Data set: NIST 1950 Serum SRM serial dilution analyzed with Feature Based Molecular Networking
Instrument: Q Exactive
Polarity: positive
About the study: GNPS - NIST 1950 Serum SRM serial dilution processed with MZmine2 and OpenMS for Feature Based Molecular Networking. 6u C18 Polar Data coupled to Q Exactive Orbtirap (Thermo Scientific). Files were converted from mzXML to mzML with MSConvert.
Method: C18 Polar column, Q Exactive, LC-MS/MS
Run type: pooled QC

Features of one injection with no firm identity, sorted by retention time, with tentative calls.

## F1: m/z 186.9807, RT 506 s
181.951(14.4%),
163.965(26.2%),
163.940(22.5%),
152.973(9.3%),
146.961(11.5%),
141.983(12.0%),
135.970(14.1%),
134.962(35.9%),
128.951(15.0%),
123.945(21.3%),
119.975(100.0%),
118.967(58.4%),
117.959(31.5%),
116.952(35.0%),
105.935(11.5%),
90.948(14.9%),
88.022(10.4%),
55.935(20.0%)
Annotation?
Likely inorganic or metal-containing ion.

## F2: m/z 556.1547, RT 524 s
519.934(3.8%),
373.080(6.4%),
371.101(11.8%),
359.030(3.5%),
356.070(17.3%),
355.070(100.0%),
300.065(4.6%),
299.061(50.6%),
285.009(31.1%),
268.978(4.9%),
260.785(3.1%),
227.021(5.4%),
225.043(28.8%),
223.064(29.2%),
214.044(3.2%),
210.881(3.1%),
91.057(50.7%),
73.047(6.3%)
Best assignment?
Likely siloxane background ion.

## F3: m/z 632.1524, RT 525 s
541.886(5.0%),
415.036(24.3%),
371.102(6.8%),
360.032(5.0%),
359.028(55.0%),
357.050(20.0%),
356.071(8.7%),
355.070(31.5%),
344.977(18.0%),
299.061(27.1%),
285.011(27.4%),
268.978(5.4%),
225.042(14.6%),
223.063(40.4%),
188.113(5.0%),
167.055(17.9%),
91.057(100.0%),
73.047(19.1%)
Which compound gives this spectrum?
Likely siloxane background ion.

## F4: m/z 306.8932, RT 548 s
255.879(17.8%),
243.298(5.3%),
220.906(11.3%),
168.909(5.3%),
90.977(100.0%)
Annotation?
Likely inorganic or metal-containing ion. This scan alone may not settle the call.

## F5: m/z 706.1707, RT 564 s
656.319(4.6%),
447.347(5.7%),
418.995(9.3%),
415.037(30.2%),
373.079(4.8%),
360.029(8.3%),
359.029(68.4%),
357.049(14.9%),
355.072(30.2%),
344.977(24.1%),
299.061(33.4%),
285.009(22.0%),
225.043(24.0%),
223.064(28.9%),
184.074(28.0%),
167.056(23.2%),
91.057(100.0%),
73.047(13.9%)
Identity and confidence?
Likely siloxane background ion.

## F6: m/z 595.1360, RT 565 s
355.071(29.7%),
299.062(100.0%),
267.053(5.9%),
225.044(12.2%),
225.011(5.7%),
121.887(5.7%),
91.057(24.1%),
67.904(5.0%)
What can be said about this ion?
Likely siloxane background ion.

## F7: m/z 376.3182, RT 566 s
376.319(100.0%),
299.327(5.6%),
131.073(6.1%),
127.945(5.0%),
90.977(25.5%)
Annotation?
Ion formula C22H43NNaO2+; adduct and structure open. This ion alone may not settle the call.

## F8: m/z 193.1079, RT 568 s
193.108(7.5%) <C9H13N4O+ precursor>,
176.082(3.0%),
152.082(5.1%) <C7H10N3O+ (C2H3N lost)>,
151.098(5.9%) <C7H11N4+ (C2H2O lost)>,
135.044(100.0%),
107.049(4.8%) <C7H7O+ (C2H6N4 lost)>,
58.066(28.7%) <C3H8N+ (C6H5N3O lost)>
What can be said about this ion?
Tentative composition C9H13N4O+. The call may need more than this one scan.

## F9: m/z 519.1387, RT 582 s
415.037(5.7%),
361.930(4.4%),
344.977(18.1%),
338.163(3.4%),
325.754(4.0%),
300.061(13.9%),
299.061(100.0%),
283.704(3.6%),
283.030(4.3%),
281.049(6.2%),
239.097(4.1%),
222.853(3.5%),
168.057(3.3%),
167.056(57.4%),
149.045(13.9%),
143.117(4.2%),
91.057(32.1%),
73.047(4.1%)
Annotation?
Likely siloxane background ion.

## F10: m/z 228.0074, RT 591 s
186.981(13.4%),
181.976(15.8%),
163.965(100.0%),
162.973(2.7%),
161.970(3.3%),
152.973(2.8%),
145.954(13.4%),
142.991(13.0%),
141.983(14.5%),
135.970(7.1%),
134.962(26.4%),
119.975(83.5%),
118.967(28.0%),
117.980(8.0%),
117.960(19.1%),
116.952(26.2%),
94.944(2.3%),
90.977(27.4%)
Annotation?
Likely inorganic or metal-containing ion.

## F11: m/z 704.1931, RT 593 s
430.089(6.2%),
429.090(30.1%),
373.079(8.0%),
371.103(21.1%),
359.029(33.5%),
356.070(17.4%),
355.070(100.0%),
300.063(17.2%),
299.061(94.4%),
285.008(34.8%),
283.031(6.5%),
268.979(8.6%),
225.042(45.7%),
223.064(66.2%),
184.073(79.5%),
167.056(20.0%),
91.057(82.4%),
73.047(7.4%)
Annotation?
Likely siloxane background ion.

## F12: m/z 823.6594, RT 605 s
764.591(4.2%) <C43H84NNaO6P+ (C3H9N lost)>,
640.596(4.6%),
185.077(5.7%),
184.073(100.0%),
146.982(11.8%) <C2H5NaO4P+>,
86.096(17.9%) <C5H12N+>
Best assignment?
Tentative composition C46H93N2NaO6P+.

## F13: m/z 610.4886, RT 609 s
312.298(10.1%),
311.293(100.0%) <C20H39O2+>,
133.086(2.7%),
89.060(6.7%)
What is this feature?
Tentatively CCCCCCCCCCCCCCCCCC(=O)OCCOCCOCCOCCOCCOCCOCCO or a related isomer (C32H64O9, [M+NH4]+). Class: Fatty Acyls.
Ranked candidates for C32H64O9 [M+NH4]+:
CCCCCCCCCCCCCCCCCC(=O)OCCOCCOCCOCCOCCOCCOCCO, p=57%
none of these, p=43%

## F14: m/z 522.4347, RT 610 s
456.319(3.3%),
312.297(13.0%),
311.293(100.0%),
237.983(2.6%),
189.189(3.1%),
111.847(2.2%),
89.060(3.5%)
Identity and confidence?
Ion formula C28H60NO7+; adduct and structure open. Some main peaks are unassigned, so the spectrum may be mixed.

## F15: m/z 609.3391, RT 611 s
609.340(100.0%) <C34H50NaO8+ precursor>,
311.293(17.5%) <C20H39O2+>,
310.327(3.0%),
89.060(3.1%)
Annotation?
[M+Na]+ of C34H50O8, probably Cc1cc(CCC(=O)OCCOCCOCCOC(=O)CCc2cc(C)c(O)c(C(C)(C)C)c2)cc(C(C)(C)C)c1O. This ion alone may not settle the call.
